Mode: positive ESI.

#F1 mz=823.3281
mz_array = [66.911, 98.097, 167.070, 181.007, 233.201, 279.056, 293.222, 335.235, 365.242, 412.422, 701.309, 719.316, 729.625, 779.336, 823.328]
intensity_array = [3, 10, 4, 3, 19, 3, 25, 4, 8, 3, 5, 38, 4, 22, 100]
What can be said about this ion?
Best ion formula, uncertain: C41H49N4O14+. What was isolated is the M+2 isotope of that ion. Confidence 0.58. Retention 5.4 min.

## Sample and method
Organism or sample type: Cytisus scoparius
Mass spectrometer: Orbitrap Fusion
Sample: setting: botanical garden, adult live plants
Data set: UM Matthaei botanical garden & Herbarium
